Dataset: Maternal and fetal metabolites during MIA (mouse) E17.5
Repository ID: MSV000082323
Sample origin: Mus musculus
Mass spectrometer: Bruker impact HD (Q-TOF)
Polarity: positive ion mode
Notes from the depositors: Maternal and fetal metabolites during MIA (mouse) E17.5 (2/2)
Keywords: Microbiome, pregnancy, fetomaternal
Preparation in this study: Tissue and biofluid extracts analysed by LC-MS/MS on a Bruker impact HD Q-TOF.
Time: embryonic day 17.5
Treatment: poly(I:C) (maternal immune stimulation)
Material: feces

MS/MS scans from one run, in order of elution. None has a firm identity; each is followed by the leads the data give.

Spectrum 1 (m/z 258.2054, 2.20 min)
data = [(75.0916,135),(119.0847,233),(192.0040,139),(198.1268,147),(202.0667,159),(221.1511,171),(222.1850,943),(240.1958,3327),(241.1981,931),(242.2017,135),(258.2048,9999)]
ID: Ion C14H28NO3+, likely [M+H]+ of C14H27NO3; structure open. This scan alone may not settle the call. (p = 0.75).
Peak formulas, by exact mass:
- 258.2048: precursor
- 240.1958: C14H26NO2+ loss of H2O
- 222.1850: C14H24NO+ loss of 2 H2O
- 119.0847: C9H11+

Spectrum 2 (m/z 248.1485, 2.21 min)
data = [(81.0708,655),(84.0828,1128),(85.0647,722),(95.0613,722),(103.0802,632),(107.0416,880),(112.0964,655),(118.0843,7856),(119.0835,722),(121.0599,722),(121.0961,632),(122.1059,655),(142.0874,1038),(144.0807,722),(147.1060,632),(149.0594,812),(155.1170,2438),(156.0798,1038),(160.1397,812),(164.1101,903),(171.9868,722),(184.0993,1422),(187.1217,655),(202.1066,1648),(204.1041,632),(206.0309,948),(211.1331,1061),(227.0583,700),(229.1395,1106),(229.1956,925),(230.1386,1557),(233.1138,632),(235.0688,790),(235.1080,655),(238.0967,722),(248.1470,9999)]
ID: Tentative composition C11H22NO5+.

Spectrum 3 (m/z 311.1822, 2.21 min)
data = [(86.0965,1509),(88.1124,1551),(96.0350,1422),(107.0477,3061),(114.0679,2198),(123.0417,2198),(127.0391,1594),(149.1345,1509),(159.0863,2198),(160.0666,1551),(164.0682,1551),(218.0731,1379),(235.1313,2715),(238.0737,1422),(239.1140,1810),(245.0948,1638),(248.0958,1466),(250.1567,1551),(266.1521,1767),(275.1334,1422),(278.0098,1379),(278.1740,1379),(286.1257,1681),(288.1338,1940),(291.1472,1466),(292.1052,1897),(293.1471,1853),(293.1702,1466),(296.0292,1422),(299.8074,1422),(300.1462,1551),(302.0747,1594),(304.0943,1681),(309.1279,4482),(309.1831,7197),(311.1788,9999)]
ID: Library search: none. Formula: undetermined. Precursor loses H2O to 293.1702. By mass alone: 88.1124 C5H14N+, 86.0965 C5H12N+. Possible markers: 86.0965 (leucine or isoleucine immonium).

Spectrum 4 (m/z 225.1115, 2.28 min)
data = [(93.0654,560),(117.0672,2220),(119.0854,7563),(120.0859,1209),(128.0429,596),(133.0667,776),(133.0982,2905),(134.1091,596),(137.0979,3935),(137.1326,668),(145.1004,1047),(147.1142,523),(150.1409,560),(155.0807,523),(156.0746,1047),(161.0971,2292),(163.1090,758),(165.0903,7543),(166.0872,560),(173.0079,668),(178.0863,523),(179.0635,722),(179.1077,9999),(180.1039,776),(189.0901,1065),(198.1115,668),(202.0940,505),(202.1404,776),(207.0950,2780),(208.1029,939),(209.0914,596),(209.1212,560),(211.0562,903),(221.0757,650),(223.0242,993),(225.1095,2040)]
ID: Ion formula C12H17O4+; adduct and structure open. This scan alone may not settle the call.

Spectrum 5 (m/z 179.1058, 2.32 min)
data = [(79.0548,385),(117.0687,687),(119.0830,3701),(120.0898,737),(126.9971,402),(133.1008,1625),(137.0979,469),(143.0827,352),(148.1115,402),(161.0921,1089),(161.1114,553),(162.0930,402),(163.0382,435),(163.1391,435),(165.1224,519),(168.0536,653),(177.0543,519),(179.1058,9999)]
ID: Ion C11H15O2+, likely [M+H]+ of C11H14O2; structure open.

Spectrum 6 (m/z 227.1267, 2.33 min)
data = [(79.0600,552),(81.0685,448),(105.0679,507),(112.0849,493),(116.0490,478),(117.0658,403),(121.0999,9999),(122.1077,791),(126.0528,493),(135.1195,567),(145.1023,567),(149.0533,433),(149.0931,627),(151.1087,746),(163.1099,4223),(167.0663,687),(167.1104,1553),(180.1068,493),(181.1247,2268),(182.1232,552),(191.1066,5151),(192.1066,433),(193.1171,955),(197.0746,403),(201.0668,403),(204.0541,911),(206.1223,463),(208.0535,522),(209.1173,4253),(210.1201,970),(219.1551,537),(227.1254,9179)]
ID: Ion formula C12H19O4+; adduct and structure open. This scan alone may not settle the call. (p = 0.97).
Peak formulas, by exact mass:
- 227.1254: precursor
- 209.1173: C12H17O3+ loss of H2O
- 191.1066: C12H15O2+ loss of 2 H2O
- 163.1099: C11H15O+ loss of CH2O2 + H2O
- 121.0999: C9H13+
- 81.0685: C6H9+

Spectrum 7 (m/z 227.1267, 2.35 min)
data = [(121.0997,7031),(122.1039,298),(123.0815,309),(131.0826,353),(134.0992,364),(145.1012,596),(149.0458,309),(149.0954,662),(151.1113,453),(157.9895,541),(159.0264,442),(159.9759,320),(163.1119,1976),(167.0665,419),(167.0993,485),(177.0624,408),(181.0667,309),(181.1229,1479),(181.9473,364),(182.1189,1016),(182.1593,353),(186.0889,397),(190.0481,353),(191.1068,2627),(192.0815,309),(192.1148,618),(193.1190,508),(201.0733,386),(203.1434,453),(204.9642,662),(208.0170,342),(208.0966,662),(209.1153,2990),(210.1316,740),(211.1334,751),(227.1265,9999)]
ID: Ion C12H19O4+, likely [M+H]+ of C12H18O4; structure open. (p = 0.73).
Peak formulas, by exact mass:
- 227.1265: precursor
- 209.1153: C12H17O3+ loss of H2O
- 191.1068: C12H15O2+ loss of 2 H2O
- 163.1119: C11H15O+ loss of CH2O2 + H2O
- 151.1113: C10H15O+ loss of C2H4O3
- 149.0954: C10H13O+ loss of C2H6O3
- 145.1012: C11H13+ loss of CH6O4
- 121.0997: C9H13+

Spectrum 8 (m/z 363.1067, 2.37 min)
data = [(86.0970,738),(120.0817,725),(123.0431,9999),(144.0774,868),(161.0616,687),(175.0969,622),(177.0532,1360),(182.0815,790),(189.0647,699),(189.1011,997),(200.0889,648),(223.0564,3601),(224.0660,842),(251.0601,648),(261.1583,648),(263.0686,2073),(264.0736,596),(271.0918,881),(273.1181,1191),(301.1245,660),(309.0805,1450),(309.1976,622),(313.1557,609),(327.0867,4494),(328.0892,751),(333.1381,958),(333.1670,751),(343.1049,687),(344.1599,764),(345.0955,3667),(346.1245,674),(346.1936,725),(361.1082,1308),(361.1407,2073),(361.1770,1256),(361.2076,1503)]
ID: Ion C18H19O8+, likely [M+H]+ of C18H18O8; structure open. (p = 0.73).
Peak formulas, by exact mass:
- 345.0955: C18H17O7+ loss of H2O
- 327.0867: C18H15O6+ loss of 2 H2O
- 263.0686: C17H11O3+
- 177.0532: C10H9O3+
- 123.0431: C7H7O2+

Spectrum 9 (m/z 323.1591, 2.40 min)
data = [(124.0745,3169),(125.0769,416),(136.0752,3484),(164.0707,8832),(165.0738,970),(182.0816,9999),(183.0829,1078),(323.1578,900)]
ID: Tentative composition C16H23N2O5+. (p = 0.51).
Peak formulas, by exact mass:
- 323.1578: precursor
- 164.0707: C9H10NO2+
- 136.0752: C8H10NO+
- 124.0745: C7H10NO+

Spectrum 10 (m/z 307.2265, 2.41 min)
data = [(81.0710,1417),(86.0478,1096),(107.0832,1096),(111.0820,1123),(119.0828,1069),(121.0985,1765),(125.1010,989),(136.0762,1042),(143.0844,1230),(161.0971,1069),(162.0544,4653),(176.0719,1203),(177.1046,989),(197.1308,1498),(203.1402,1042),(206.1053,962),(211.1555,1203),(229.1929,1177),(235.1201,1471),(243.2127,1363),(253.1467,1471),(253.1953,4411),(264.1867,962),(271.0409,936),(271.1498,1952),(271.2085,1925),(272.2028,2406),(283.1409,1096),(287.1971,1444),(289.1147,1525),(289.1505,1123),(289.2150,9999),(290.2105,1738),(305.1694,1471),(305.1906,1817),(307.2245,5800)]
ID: Ion formula C19H31O3+; adduct and structure open.

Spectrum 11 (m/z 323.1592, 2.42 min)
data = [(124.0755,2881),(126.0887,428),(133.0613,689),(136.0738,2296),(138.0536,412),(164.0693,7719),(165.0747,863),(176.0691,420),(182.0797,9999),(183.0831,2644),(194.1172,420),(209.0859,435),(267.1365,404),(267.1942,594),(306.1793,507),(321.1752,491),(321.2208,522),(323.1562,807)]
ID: Tentative composition C16H23N2O5+. (p = 0.51).
Peak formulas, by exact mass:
- 323.1562: precursor
- 194.1172: C11H16NO2+
- 182.0797: C9H12NO3+
- 176.0691: C10H10NO2+
- 164.0693: C9H10NO2+
- 138.0536: C7H8NO2+
- 124.0755: C7H10NO+

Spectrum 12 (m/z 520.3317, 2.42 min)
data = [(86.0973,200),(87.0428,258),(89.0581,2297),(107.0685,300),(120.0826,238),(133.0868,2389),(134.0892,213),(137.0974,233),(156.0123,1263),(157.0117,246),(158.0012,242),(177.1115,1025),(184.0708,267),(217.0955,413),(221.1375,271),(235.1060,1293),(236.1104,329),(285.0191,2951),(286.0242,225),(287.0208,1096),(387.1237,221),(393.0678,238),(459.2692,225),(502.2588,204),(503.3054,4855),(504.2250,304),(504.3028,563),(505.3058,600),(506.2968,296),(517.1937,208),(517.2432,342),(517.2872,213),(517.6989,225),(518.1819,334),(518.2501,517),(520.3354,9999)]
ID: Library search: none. Formula: undetermined. Precursor loses NH3 to 503.3054. By mass alone: 89.0581 C4H9O2+, 87.0428 C4H7O2+. Possible markers: 89.0581 (polyethylene glycol unit).

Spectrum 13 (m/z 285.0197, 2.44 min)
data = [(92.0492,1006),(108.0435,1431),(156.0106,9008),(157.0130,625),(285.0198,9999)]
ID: [M+H]+ of C10H9ClN4O2S; best candidate, uncertain: Sulfachloropyridazine, Nc1ccc(S(=O)(=O)Nc2ccc(Cl)nn2)cc1. Class: Benzene and substituted derivatives. (p = 0.59).
Candidates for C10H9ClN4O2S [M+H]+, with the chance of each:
- Sulfachloropyridazine, Nc1ccc(S(=O)(=O)Nc2ccc(Cl)nn2)cc1 (59%)
- Sulfaclozine, Nc1ccc(S(=O)(=O)Nc2cncc(Cl)n2)cc1 (4%)
- not listed (37%)
Peak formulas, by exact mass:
- 285.0198: precursor
- 156.0106: C6H6NO2S+
- 108.0435: C6H6NO+
- 92.0492: C6H6N+

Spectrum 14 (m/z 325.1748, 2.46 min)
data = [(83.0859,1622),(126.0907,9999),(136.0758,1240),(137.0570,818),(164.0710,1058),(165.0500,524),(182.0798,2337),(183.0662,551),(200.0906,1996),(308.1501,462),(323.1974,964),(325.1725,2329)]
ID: Tentative composition C16H25N2O5+. (p = 0.58).
Peak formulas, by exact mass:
- 325.1725: precursor
- 200.0906: C9H14NO4+
- 182.0798: C9H12NO3+
- 165.0500: C4H9N2O5+
- 136.0758: C8H10NO+
- 126.0907: C7H12NO+
- 83.0859: C6H11+

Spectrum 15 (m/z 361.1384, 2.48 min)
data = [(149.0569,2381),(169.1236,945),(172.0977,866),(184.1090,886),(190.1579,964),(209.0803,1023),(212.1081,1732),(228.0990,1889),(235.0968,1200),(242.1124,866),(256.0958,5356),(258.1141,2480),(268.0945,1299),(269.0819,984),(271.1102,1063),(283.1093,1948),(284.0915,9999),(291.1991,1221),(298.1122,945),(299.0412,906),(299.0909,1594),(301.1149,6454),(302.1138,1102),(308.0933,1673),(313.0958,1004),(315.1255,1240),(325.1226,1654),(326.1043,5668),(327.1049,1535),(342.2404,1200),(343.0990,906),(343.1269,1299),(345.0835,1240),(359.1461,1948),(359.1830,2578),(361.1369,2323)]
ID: Tentative composition C18H21N2O6+. (p = 0.76).
Peak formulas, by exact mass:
- 361.1369: precursor
- 343.1269: C18H19N2O5+ loss of H2O
- 302.1138: C17H18O5+•
- 301.1149: C16H17N2O4+ loss of C2H4O2
- 299.0909: C17H15O5+ loss of CH6N2O
- 284.0915: C16H14NO4+ loss of C2H7NO2
- 268.0945: C16H14NO3+ loss of C2H7NO3
- 256.0958: C15H14NO3+
- 235.0968: C16H13NO+•
- 228.0990: C11H16O5+•
- 209.0803: C11H13O4+
